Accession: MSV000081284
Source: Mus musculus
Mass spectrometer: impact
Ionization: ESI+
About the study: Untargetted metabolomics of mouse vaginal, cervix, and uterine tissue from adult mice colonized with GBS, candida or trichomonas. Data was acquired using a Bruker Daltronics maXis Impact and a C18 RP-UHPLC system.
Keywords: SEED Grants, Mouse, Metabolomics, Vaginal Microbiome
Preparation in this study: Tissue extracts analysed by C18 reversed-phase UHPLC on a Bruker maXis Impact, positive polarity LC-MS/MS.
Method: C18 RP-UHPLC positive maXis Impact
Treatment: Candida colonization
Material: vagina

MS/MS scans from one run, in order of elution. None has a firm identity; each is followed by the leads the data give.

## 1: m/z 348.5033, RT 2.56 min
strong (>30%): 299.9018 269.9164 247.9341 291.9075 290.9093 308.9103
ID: Likely inorganic or metal-containing ion. Estimated probability 0.65.

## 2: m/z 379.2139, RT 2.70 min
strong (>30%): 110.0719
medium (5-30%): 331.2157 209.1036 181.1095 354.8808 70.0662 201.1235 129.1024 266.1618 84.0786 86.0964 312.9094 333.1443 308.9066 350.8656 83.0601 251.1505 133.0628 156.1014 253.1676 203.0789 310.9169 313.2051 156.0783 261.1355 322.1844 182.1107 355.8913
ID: Fragments with one fitting formula: 86.0964 C5H12N+, 83.0601 C4H7N2+.

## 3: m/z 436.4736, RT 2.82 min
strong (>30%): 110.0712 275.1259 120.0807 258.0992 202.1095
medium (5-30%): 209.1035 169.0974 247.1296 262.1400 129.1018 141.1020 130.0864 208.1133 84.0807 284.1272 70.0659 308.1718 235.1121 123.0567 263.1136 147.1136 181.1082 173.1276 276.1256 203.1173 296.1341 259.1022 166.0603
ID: Fragments with one fitting formula: 120.0807 C8H10N+, 110.0712 C5H8N3+, 84.0807 C5H10N+, 70.0659 C4H8N+.

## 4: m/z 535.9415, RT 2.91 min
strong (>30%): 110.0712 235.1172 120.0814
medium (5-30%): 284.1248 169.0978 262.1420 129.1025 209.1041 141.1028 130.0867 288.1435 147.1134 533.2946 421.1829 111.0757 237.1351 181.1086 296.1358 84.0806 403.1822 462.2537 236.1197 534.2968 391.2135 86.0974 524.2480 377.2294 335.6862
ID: Fragments with one fitting formula: 141.1028 C7H13N2O+, 130.0867 C6H12NO2+, 129.1025 C6H13N2O+, 120.0814 C8H10N+, 110.0712 C5H8N3+, 86.0974 C5H12N+, 84.0806 C5H10N+.

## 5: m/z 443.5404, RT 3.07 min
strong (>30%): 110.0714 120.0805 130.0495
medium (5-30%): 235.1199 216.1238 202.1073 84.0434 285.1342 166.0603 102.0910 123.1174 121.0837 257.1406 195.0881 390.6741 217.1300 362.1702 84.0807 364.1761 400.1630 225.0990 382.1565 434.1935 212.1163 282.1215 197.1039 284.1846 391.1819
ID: Fragments with one fitting formula: 130.0495 C5H8NO3+, 123.1174 C9H15+, 120.0805 C8H10N+, 84.0807 C5H10N+.

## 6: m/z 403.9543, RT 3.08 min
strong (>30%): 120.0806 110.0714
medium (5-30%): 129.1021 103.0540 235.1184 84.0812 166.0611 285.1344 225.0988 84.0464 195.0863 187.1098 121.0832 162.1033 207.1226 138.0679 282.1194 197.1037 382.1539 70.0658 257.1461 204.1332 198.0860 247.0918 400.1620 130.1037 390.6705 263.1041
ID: Fragments with one fitting formula: 120.0806 C8H10N+, 103.0540 C8H7+, 84.0812 C5H10N+, 70.0658 C4H8N+.

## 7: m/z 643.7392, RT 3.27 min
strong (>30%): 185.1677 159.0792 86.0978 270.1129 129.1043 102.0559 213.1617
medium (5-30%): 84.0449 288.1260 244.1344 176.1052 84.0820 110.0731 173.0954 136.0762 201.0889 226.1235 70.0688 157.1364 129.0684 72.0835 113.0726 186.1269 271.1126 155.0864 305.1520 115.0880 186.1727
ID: Fragments with one fitting formula: 155.0864 C12H11+, 136.0762 C8H10NO+, 102.0559 C4H8NO2+, 84.0449 C4H6NO+.

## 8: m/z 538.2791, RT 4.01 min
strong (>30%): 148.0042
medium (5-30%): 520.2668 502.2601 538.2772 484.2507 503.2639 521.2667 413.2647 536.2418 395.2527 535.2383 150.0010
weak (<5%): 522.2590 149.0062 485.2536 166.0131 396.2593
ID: C26H45NNaO7S+; most likely C26H45NO7S as [M+Na]+. No structure assigned. Likely class: Steroids and steroid derivatives. Estimated probability 0.97.
Peak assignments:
  m/z 538.2772 C26H45NNaO7S+ precursor
  m/z 413.2647 C24H38NaO4+ (loss of C2H7NO3S)
  m/z 148.0042 C2H7NNaO3S+
Chance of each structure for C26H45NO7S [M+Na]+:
  taurohyocholic acid, CC(CCC(=O)NCCS(=O)(=O)O)C1CCC2C3C(O)C(O)C4CC(O)CCC4(C)C3CCC12C (0.30)
  CC(CCC(=O)NCCS(=O)(=O)O)C1CCC2C3C(O)CC4CC(O)CCC4(C)C3C(O)CC12C (0.04)
  CC(CCC(=O)NCCS(=O)(=O)O)C1CCC2C3CC(O)C4CC(O)CCC4(C)C3CC(O)C12C (0.04)
  not listed (0.62)

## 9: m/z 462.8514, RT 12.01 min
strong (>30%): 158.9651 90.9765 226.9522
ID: Likely salt cluster ion: C4H8O10Cl2Na6K+. Estimated probability 0.87.
